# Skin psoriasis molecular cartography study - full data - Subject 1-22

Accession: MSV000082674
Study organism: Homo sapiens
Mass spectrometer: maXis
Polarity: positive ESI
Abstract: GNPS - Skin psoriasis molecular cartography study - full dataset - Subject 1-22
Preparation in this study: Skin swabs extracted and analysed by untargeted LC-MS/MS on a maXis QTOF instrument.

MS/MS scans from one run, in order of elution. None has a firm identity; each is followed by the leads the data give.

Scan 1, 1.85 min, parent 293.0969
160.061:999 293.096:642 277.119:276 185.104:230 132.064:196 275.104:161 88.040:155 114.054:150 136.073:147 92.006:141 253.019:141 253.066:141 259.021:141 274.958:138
[M+H]+ of C10H16N2O8; best candidate, uncertain: EDTA, O=C(O)CN(CCN(CC(=O)O)CC(=O)O)CC(=O)O.

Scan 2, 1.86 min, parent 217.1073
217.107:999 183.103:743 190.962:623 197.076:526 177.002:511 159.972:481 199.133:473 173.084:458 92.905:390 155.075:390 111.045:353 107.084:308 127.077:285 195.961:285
Best ion formula, uncertain: C10H17O5+. Another ion of the same compound would help confirm this. Some main peaks are unassigned, so the spectrum may be mixed.

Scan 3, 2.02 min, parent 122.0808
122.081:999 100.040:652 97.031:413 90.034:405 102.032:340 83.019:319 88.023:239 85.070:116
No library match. Formula: undetermined.

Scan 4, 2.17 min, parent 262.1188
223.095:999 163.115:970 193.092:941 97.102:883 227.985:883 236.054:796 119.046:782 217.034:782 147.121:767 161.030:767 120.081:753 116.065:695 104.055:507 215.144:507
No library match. Formula: undetermined. Fragments with one fitting formula: 120.081 C8H10N+, 97.102 C7H13+.

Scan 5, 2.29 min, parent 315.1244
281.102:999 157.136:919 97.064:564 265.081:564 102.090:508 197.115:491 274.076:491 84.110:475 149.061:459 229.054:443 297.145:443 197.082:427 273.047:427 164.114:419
Best ion formula, uncertain: C18H19O5+. A better scan would help confirm this. Some main peaks are unassigned, so the spectrum may be mixed.

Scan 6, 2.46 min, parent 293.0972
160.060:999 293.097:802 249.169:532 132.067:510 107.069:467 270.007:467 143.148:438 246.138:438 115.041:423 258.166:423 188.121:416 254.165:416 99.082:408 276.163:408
[M+H]+ of C10H16N2O8; best candidate, uncertain: EDTA, O=C(O)CN(CCN(CC(=O)O)CC(=O)O)CC(=O)O. Some main peaks are unassigned, so the spectrum may be mixed.

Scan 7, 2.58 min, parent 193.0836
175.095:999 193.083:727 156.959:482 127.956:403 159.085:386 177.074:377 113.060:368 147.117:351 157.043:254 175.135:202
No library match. Formula: undetermined. Fragments with one fitting formula: 113.060 C6H9O2+.

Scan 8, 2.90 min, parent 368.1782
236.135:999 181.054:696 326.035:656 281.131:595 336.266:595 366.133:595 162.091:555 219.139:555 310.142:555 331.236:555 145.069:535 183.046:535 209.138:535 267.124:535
Best ion formula, uncertain: C17H26N3O6+. A better scan would help confirm this.

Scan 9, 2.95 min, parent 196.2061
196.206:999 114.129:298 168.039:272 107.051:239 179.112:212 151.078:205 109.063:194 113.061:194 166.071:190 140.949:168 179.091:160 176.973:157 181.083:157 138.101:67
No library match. Formula: undetermined.

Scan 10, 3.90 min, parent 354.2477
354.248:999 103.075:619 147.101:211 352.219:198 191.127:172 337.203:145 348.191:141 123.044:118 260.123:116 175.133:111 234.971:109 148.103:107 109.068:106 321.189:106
Best ion formula, uncertain: C16H36NO7+. This spectrum alone may not be enough to confirm it.

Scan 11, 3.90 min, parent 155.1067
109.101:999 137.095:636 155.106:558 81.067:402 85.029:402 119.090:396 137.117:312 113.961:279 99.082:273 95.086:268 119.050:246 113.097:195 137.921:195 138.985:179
C9H15O2+; most likely C9H14O2 as [M+H]+. No structure assigned. Confidence 0.84.
Candidates for C9H14O2 [M+H]+, with the chance of each: 22% Octahydrocoumarin, trans-(-)-, O=C1CCC2CCCCC2O1; 6% 5-(3-methylbut-2-enyl)oxolan-2-one, CC(C)=CCC1CCC(=O)O1; 4% (2-Hydroxymethyl-cyclohexyl)-acetic acid lactone, O=C1CC2CCCCC2CO1; 3% 5-[(Z)-pent-2-enyl]oxolan-2-one, CCC=CCC1CCC(=O)O1; 65% other
Fragment ions: 155.106 = precursor; 137.095 = C9H13O+ loss of H2O; 113.097 = C7H13O+ loss of C2H2O; 109.101 = C8H13+ loss of CH2O2; 95.086 = C7H11+ loss of C2H4O2; 85.029 = C4H5O2+ loss of C5H10

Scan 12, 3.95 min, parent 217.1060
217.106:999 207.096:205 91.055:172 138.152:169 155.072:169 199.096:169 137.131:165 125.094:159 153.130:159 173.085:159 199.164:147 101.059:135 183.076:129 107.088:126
Best ion formula, uncertain: C10H17O5+. Another ion of the same compound would help confirm this. Some main peaks are unassigned, so the spectrum may be mixed.

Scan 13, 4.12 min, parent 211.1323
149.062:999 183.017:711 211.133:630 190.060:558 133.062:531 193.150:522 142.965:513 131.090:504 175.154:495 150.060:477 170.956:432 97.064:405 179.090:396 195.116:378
Ion formula C12H19O3+; adduct and structure open. A better scan would help confirm this. Some main peaks are unassigned, so the spectrum may be mixed.

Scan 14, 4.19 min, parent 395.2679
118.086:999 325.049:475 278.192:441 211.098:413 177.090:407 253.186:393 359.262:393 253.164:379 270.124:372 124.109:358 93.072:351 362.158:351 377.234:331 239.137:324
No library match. Formula: undetermined. Fragments with one fitting formula: 118.086 C5H12NO2+.

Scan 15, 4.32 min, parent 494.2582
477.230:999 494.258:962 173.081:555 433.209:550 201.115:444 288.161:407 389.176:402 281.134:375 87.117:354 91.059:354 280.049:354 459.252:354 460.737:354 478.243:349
Ion formula C22H40NO11+; adduct and structure open. A better scan would help confirm this.
